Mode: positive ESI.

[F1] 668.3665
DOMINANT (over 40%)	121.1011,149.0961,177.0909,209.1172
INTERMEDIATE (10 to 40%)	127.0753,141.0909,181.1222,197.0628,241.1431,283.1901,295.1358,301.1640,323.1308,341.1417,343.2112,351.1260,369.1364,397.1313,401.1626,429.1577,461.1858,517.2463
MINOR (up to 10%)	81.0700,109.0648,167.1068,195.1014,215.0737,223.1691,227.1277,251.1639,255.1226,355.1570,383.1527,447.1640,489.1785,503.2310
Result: Small ions: 149.0961 C10H13O+, 141.0909 C8H13O2+, 127.0753 C7H11O2+, 121.1011 C9H13+, 109.0648 C7H9O+, 81.0700 C6H9+. It comes off at 5.9 min.

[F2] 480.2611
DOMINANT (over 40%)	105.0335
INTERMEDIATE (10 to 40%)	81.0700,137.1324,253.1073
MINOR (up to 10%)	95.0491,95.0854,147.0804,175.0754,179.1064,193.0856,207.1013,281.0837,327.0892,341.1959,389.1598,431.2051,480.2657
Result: Tentative formulas, best first: C22H42NO8S+ 0.13. Small ions: 137.1324 C10H17+, 81.0700 C6H9+. It comes off at 5.8 min.

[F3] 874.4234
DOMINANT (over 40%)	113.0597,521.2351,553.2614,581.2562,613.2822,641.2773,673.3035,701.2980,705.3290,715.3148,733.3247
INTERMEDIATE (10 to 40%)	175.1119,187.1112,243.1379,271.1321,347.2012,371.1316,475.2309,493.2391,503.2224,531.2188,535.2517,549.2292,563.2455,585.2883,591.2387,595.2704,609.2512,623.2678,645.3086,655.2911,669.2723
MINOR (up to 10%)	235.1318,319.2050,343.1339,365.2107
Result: Small ions: 113.0597 C6H9O2+. It comes off at 5.6 min.

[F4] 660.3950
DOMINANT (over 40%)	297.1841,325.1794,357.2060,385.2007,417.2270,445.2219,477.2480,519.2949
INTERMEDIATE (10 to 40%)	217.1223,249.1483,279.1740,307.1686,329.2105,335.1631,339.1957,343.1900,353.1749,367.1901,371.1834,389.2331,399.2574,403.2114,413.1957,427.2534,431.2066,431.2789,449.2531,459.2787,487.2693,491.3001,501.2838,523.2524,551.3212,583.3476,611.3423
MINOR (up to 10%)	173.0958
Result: Best ion formula, uncertain: C33H58NO12+. This scan alone may not settle the call. Much of the strong signal is not assigned to this ion. It comes off at 6.1 min.

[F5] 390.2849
DOMINANT (over 40%)	137.0961 [C9H13O+],155.1066 [C9H15O2+],165.0910 [C10H13O2+],169.1223 [C10H17O2+],211.0964 [C11H15O4+ (C9H25NO2 lost)],211.1692 [C13H23O2+ (C7H17NO4 lost)]
INTERMEDIATE (10 to 40%)	109.1011 [C8H13+],183.1016 [C10H15O3+],197.1173 [C11H17O3+ (C9H23NO3 lost)],201.1120 [C10H17O4+ (C10H23NO2 lost)],215.1281 [C11H19O4+ (C9H21NO2 lost)],239.1640,257.1743 [C14H25O4+ (C6H15NO2 lost)],271.1902 [C15H27O4+ (C5H13NO2 lost)],299.1848,313.2370 [C18H33O4+ (C2H7NO2 lost)],341.2320 [C19H33O5+ (CH7NO lost)]
MINOR (up to 10%)	95.0855,113.0596 [C6H9O2+],119.0855 [C9H11+],121.1011 [C9H13+],139.1116,179.1067 [C11H15O2+],221.1540,243.1220,285.1689
Result: Best ion formula, uncertain: C20H40NO6+. Confidence 0.68. It comes off at 6.0 min.

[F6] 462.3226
DOMINANT (over 40%)	262.1799 [C16H24NO2+]
INTERMEDIATE (10 to 40%)	177.0910 [C11H13O2+],237.1119 [C13H17O4+]
MINOR (up to 10%)	113.0596,121.1010,135.0802,149.0960 [C10H13O+],150.0549,171.0650,178.0863 [C10H12NO2+],195.1019,205.0859,209.1171 [C12H17O3+],223.0963 [C12H15O4+],227.1273,234.1488 [C14H20NO2+],241.1070,241.1437,251.1640 [C15H23O3+],255.1230,255.2316,269.1016,276.1954,279.1587 [C16H23O4+ (C11H21NO lost)],283.1174,283.1897 [C16H27O4+ (C11H17NO lost)],311.1843,320.1854,325.2404,343.2113,353.2126,371.2044,381.2070,385.2584,413.2563,416.2790
Result: Best ion formula, uncertain: C27H44NO5+. This scan alone may not settle the call. Confidence 0.70. It comes off at 5.9 min.

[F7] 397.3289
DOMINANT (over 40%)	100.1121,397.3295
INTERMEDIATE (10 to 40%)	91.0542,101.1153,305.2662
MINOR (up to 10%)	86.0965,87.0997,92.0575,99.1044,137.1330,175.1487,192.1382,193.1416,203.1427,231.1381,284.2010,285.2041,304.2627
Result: Small ions: 100.1121 C6H14N+, 91.0542 C7H7+, 86.0965 C5H12N+. It comes off at 5.9 min.

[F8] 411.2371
DOMINANT (over 40%)	189.1273 [C13H17O+],217.1223 [C14H17O2+ (C8H18O5 lost)],249.1483 [C15H21O3+ (C7H14O4 lost)],277.1430 [C16H21O4+ (C6H14O3 lost)]
INTERMEDIATE (10 to 40%)	161.1325 [C12H17+],199.1116 [C14H15O+],235.1329 [C14H19O3+ (C8H16O4 lost)],245.1171,291.1949 [C18H27O3+ (C4H8O4 lost)],319.1900 [C19H27O4+ (C3H8O3 lost)]
MINOR (up to 10%)	119.0855,121.1011,127.0752,131.0855,133.0647,147.1168,151.0753,165.0912,171.1167 [C13H15+],173.1326,175.0754 [C11H11O2+],175.1113,207.1378,221.1537 [C14H21O2+ (C8H14O5 lost)],227.1069,231.1379 [C15H19O2+ (C7H16O5 lost)],259.1325,263.1277 [C15H19O4+ (C7H16O3 lost)],263.1999,267.1581,273.1843,295.1534 [C16H23O5+ (C6H12O2 lost)],305.1383,323.1490,323.2211 [C19H31O4+ (C3H4O3 lost)],351.2166
Result: C22H35O7+; most likely C22H34O7 as [M+H]+. No structure assigned. Confidence 0.80. It comes off at 5.6 min.

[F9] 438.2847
DOMINANT (over 40%)	209.1324 [C16H17+],227.1430 [C16H19O+],255.1378
INTERMEDIATE (10 to 40%)	169.1011 [C13H13+],199.1483 [C15H19+],287.1639,315.1581,329.2101 [C21H29O3+ (C3H11NO3 lost)],361.2372 [C22H33O4+ (C2H7NO2 lost)]
MINOR (up to 10%)	89.0597,91.0540 [C7H7+],109.0648,113.0597 [C6H9O2+],115.0754,129.0699 [C10H9+],129.0907,133.0859,143.0854 [C11H11+],155.0854,157.1013 [C12H13+],171.1167 [C13H15+],181.1013 [C14H13+],185.0956 [C13H13O+],211.1475,237.1276 [C17H17O+],239.1483 [C10H23O6+ (C14H17N lost)],259.1702 [C17H23O2+ (C7H17NO4 lost)],269.1533,273.1480,301.1421,301.2155 [C20H29O2+ (C4H11NO4 lost)],311.1999 [C21H27O2+ (C3H13NO4 lost)],319.1903 [C19H27O4+ (C5H13NO2 lost)],357.2066 [C22H29O4+ (C2H11NO2 lost)],389.2327 [C23H33O5+ (CH7NO lost)],421.3531
Result: Best ion formula, uncertain: C24H40NO6+. Confidence 0.59. It comes off at 6.0 min.
Possible structures for C24H36O6 [M+NH4]+ (probability): CCC(C)(C)C(=O)OC1CC(O)C=C2C=CC(C)C(CCC3CC(O)CC(=O)O3)C21 (0.14) | CCC(CC)C(=O)OC1CC(O)C=C2C=CC(C)C(CCC3CC(O)CC(=O)O3)C21 (0.12) | CC1C=CC2=CC(O)CC(OC(=O)CC(C)(C)C)C2C1CCC1CC(O)CC(=O)O1 (0.08) | CCCCCC(=O)OC1CC(O)C=C2C=CC(C)C(CCC3CC(O)CC(=O)O3)C21 (0.06) | CCCC(C)C(=O)OC1CC(O)C=C2C=CC(C)C(CCC3CC(O)CC(=O)O3)C21 (0.06) | something else (0.54)

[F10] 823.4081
DOMINANT (over 40%)	823.4089 [C40H64NaO16+ (precursor)]
INTERMEDIATE (10 to 40%)	124.0495,208.0705
MINOR (up to 10%)	110.0338,123.0416 [C5H8NaO2+],135.0419 [C6H8NaO2+],156.0391,181.0460,210.0867,221.0790 [C10H14NaO4+],223.0932 [C10H16NaO4+],224.1031,237.1094,268.8426,279.1579,323.1465 [C15H24NaO6+],337.1617,379.2100,423.1999,462.4487,479.2618,523.2535,579.3187 [C31H47O10+]
Result: Best ion formula, uncertain: C40H64NaO16+. Confidence 0.76. It comes off at 5.8 min.

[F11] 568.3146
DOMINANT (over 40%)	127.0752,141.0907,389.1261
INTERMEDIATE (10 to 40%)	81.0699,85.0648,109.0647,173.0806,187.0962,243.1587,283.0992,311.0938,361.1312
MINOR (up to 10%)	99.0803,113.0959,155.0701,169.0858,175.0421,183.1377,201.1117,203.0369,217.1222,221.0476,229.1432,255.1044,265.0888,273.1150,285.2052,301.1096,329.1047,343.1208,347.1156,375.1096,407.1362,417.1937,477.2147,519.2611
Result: Small ions: 127.0752 C7H11O2+, 113.0959 C7H13O+, 109.0647 C7H9O+, 99.0803 C6H11O+, 85.0648 C5H9O+, 81.0699 C6H9+. It comes off at 5.6 min.

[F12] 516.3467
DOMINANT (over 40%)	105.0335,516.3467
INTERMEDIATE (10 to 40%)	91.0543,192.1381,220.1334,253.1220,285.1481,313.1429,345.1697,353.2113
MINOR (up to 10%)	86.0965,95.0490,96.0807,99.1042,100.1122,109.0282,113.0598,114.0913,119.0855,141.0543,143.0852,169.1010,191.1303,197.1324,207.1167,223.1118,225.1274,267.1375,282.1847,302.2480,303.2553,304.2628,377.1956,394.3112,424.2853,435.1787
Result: Small ions: 100.1122 C6H14N+, 91.0543 C7H7+, 86.0965 C5H12N+. It comes off at 5.7 min.

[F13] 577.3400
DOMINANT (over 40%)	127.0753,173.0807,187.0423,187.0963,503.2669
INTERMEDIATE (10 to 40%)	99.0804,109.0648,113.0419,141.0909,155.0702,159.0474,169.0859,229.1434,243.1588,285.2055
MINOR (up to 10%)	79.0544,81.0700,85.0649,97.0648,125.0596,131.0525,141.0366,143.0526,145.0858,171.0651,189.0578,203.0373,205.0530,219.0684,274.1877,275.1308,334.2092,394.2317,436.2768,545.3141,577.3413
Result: Tentative formulas, best first: C29H53O9S+ 0.67. Assuming C29H53O9S+: fragment formulas: 545.3141 C28H49O8S+, 503.2669 C25H43O8S+, 285.2055 C16H29O4+, 275.1308 C13H23O4S+, 243.1588 C13H23O4+, 229.1434 C12H21O4+, 219.0684 C9H15O4S+, 187.0963 C9H15O4+, 187.0423 C8H11O3S+, 173.0807 C8H13O4+, 169.0859 C9H13O3+, 159.0474 C7H11O2S+, 155.0702 C8H11O3+, 143.0526 C7H11OS+, 141.0909 C8H13O2+, 141.0366 C7H9OS+, 127.0753 C7H11O2+, 113.0419 C6H9S+, 109.0648 C7H9O+, 99.0804 C6H11O+, 85.0649 C5H9O+, 81.0700 C6H9+. It comes off at 6.1 min.

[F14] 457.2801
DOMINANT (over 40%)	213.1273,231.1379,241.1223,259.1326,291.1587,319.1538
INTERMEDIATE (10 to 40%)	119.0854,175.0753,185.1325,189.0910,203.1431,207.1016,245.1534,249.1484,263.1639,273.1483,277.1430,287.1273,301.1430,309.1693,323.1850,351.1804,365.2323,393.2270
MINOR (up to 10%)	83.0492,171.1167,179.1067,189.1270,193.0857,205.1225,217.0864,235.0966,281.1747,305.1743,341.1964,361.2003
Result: Tentative formulas, best first: C25H37N4O4+ 0.17. Small ions: 171.1167 C13H15+, 119.0854 C9H11+, 83.0492 C5H7O+. It comes off at 6.0 min.

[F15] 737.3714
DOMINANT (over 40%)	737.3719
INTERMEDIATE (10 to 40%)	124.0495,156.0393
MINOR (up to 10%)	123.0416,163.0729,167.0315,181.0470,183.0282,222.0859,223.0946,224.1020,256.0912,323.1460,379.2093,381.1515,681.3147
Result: Tentative formulas, best first: C36H58NaO14+ 0.48. It comes off at 6.0 min.

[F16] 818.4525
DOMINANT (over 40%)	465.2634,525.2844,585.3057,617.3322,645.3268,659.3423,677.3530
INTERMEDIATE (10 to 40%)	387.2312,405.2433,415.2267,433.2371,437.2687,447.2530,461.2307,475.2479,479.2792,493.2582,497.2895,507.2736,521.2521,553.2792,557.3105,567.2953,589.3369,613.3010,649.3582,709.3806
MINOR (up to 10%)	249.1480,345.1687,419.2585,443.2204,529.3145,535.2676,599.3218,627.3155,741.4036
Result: Best ion formula, uncertain: C40H68NO16+. This ion alone may not settle the call. It comes off at 5.8 min.

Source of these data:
Source: Homo sapiens
Instrument: Q Exactive
Sample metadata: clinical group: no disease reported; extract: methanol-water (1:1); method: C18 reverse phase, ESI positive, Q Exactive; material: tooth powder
Data set: phase2 1000 teeth
